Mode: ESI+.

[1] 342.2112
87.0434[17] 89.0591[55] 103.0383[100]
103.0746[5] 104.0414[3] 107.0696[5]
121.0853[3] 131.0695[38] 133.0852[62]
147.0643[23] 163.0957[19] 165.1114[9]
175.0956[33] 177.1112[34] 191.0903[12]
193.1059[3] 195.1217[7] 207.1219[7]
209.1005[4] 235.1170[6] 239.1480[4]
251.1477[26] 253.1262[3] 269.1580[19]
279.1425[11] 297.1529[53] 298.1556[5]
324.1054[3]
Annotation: [M+NH4]+ of C14H28O8; a weak lead is CCOC(=O)COCCOCCOCCOCCOCCO or something close to it. Eluted at 161 s.
Candidates for C14H28O8 [M+NH4]+, with the chance of each: 0.42 CCOC(=O)COCCOCCOCCOCCOCCO; 0.58 something else
Fragment ions: 87.0434: C4H7O2+; 89.0591: C4H9O2+; 103.0383: C4H7O3+; 103.0746: C5H11O2+; 107.0696: C4H11O3+; 131.0695: C6H11O3+; 133.0852: C6H13O3+; 147.0643: C6H11O4+; 163.0957: C7H15O4+; 165.1114: C7H17O4+; 175.0956: C8H15O4+; 177.1112: C8H17O4+; 195.1217: C8H19O5+; 207.1219: C9H19O5+; 239.1480: C10H23O6+; 251.1477: C11H23O6+; 269.1580: C11H25O7+; 279.1425: C12H23O7+; 297.1529: C12H25O8+

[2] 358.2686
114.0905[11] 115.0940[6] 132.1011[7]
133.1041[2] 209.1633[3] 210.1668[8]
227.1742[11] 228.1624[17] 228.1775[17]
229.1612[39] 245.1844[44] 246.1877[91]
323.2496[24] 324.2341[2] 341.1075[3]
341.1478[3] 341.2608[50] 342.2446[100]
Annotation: Best ion formula, uncertain: C18H36N3O4+. Some main peaks are unassigned, so the spectrum may be mixed. Eluted at 173 s.

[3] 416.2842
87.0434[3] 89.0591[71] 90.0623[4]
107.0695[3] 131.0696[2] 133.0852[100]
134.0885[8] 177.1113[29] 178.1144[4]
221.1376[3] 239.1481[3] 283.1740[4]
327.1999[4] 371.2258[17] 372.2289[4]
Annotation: Ion C18H42NO9+, likely [M+NH4]+ of C18H38O9; structure open. Likely class: Organooxygen compounds. Eluted at 192 s.
Candidates for C18H38O9 [M+NH4]+, with the chance of each: 0.41 3,6,9,12,15,18,21,24-octaoxahexacosan-1-ol, CCOCCOCCOCCOCCOCCOCCOCCOCCO; 0.59 something else
Fragment ions: 89.0591: C4H9O2+; 133.0852: C6H13O3+; 177.1113: C8H17O4+; 283.1740: C12H27O7+; 327.1999: C14H31O8+; 371.2258: C16H35O9+

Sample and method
Source given for the study: environmental samples
Acquired on: LTQ Orbitrap Elite
Material: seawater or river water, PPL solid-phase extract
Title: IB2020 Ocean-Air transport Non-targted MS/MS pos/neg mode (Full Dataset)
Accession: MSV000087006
